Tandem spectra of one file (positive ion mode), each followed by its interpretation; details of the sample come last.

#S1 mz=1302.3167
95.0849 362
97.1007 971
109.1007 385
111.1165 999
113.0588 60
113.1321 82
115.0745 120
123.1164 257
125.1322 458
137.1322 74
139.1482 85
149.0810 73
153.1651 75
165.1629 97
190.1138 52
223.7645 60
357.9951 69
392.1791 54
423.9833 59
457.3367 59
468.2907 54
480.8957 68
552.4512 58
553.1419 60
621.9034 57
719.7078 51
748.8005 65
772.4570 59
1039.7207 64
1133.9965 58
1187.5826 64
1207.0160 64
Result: By mass alone: 165.1629 C12H21+, 139.1482 C10H19+, 137.1322 C10H17+, 125.1322 C9H17+, 123.1164 C9H15+, 113.1321 C8H17+, 111.1165 C8H15+, 109.1007 C8H13+, 97.1007 C7H13+, 95.0849 C7H11+. No formula scored well. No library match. RT 1791 s.

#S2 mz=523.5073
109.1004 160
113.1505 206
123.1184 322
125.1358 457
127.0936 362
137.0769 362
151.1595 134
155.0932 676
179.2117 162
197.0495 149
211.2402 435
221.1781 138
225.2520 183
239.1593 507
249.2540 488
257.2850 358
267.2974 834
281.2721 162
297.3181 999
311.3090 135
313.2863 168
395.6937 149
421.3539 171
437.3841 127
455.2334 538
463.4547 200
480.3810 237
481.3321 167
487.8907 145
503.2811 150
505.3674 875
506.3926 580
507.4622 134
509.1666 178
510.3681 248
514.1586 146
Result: Tentative composition C34H67O3+. This scan alone may not settle the call. RT 1790 s.

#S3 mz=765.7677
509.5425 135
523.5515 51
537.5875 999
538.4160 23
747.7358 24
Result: Tentative composition C50H101O4+. This scan alone may not settle the call. Some main peaks are unassigned, so the spectrum may be mixed. RT 1793 s.

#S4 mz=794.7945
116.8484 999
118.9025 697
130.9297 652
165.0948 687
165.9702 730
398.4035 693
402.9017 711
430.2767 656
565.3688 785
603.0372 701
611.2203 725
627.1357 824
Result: Tentative composition C51H104NO4+. This ion alone may not settle the call. RT 1788 s.

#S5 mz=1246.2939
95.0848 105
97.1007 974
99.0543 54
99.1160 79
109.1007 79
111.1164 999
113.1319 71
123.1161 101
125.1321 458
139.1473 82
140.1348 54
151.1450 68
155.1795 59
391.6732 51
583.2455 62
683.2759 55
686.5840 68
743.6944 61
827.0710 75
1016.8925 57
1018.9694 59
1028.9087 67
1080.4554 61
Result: By mass alone: 155.1795 C11H23+, 139.1473 C10H19+, 125.1321 C9H17+, 123.1161 C9H15+, 113.1319 C8H17+, 111.1164 C8H15+, 109.1007 C8H13+, 99.1160 C7H15+, 97.1007 C7H13+, 95.0848 C7H11+. No formula scored well. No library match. RT 1790 s.

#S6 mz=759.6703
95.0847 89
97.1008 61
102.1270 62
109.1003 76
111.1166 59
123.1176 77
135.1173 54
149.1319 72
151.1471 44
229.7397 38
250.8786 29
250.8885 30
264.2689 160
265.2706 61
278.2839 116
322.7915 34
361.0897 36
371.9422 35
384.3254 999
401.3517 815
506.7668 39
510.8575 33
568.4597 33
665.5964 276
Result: By mass alone: 149.1319 C11H17+, 111.1166 C8H15+, 109.1003 C8H13+, 102.1270 C6H16N+, 97.1008 C7H13+, 95.0847 C7H11+. Ranked ion formulas (unconfirmed): C44H92N2O5P+ (75% of fragment height); C46H87N4O4+ (71% of fragment height). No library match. RT 1783 s.

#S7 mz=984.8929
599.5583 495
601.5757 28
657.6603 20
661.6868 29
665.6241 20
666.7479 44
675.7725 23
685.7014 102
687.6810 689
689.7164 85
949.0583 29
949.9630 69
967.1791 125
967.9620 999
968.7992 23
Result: Tentative composition C63H118NO6+. This scan alone may not settle the call. RT 1793 s.

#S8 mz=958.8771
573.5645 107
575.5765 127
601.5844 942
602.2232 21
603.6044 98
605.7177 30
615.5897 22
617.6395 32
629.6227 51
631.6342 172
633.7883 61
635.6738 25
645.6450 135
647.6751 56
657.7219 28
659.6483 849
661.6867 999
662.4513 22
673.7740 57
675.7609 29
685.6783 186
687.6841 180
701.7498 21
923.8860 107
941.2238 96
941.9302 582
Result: Ion C61H116NO6+, likely [M+NH4]+ of C61H112O6; structure open. RT 1789 s.

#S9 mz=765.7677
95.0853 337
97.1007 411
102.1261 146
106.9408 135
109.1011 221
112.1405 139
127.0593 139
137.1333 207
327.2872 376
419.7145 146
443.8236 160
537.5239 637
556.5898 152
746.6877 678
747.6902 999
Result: Tentative composition C50H101O4+. RT 1793 s.

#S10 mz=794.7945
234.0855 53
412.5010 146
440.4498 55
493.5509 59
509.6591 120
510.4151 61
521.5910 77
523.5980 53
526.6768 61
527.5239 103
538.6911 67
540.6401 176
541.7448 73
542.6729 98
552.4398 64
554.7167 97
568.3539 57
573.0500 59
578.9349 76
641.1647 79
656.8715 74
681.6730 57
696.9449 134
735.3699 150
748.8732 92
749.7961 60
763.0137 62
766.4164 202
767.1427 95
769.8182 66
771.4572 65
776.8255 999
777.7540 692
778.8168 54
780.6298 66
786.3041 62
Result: Tentative composition C51H104NO4+. This ion alone may not settle the call. RT 1789 s.

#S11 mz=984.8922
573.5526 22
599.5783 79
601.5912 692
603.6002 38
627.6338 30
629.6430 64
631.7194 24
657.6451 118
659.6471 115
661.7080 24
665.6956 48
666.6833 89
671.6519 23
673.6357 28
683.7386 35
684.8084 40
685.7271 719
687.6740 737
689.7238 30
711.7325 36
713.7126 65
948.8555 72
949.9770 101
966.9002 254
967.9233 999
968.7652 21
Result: Tentative composition C63H118NO6+. RT 1785 s.

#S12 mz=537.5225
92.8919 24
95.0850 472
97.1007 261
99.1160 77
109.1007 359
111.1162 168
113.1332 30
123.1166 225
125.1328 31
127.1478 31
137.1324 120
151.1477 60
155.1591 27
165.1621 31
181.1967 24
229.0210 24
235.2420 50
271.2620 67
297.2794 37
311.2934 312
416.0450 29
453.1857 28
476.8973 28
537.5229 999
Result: Ranked ion formulas (unconfirmed): C35H69O3+ (80% of fragment height). Top candidate: [M+H]+ of C35H68O3. Under C35H69O3+: fragment formulas: 311.2934 C20H39O2+, 271.2620 C17H35O2+, 235.2420 C17H31+, 151.1477 C11H19+, 137.1324 C10H17+, 127.1478 C9H19+, 125.1328 C9H17+, 123.1166 C9H15+, 111.1162 C8H15+, 109.1007 C8H13+, 99.1160 C7H15+, 97.1007 C7H13+, 95.0850 C7H11+. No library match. RT 1785 s.

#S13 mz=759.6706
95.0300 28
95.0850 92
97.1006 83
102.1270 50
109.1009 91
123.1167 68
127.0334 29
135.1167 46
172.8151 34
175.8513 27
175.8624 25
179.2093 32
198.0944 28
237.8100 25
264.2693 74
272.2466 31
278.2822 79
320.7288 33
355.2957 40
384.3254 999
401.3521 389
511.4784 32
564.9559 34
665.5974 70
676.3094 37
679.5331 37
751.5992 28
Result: By mass alone: 123.1167 C9H15+, 109.1009 C8H13+, 102.1270 C6H16N+, 97.1006 C7H13+, 95.0850 C7H11+. Ranked ion formulas (unconfirmed): C44H92N2O5P+ (64% of fragment height); C46H87N4O4+ (64% of fragment height). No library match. RT 1796 s.

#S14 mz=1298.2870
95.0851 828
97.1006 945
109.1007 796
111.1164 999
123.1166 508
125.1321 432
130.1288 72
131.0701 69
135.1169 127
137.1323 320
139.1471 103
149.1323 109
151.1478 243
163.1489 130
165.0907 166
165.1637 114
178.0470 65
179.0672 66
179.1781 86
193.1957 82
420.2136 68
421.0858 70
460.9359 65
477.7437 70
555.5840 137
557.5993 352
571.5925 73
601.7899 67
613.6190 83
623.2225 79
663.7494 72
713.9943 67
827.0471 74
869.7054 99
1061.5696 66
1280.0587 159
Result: By mass alone: 165.1637 C12H21+, 151.1478 C11H19+, 149.1323 C11H17+, 139.1471 C10H19+, 137.1323 C10H17+, 135.1169 C10H15+, 131.0701 C6H11O3+, 125.1321 C9H17+, 123.1166 C9H15+, 111.1164 C8H15+, 109.1007 C8H13+, 97.1006 C7H13+, 95.0851 C7H11+. No formula scored well. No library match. RT 1800 s.

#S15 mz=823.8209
95.0850 330 C7H11+
101.1134 181
109.1009 414 C8H13+
119.0850 209 C9H11+
123.1161 234 C9H15+
133.9398 182
290.2844 316 C20H36N+
291.2889 275
293.0031 207
304.2990 671 C21H38N+
305.3033 552
354.9491 162
373.4469 181
487.1779 223
544.3730 215
553.6671 203
563.9377 198
692.7600 999 C47H98NO+ (loss of C5H9NO3)
728.4405 213
780.6877 172
Result: Tentative composition C52H107N2O4+. This scan alone may not settle the call. RT 1800 s.

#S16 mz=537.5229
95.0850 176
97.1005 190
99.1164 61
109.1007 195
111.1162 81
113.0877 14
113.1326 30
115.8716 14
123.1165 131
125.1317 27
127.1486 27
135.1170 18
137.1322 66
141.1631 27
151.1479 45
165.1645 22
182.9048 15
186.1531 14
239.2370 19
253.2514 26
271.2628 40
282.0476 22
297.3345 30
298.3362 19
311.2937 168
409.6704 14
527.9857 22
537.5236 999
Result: Ranked ion formulas (unconfirmed): C35H69O3+ (84% of fragment height). Top candidate: [M+H]+ of C35H68O3. Under C35H69O3+: fragments: 311.2937 C20H39O2+, 271.2628 C17H35O2+, 253.2514 C17H33O+, 239.2370 C16H31O+, 151.1479 C11H19+, 141.1631 C10H21+, 137.1322 C10H17+, 135.1170 C10H15+, 127.1486 C9H19+, 125.1317 C9H17+, 123.1165 C9H15+, 113.1326 C8H17+, 111.1162 C8H15+, 109.1007 C8H13+, 99.1164 C7H15+, 97.1005 C7H13+, 95.0850 C7H11+. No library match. RT 1793 s.

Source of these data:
Source given for the study: soil microbial community
Acquired on: LTQ Orbitrap Velos Pro
Sample metadata: material: arid grassland soil; treatment: rewetting with water to 19% gravimetric water; method: LC-MS/MS positive mode, reversed-phase lipidomics; time: 180 min after wet-up
Data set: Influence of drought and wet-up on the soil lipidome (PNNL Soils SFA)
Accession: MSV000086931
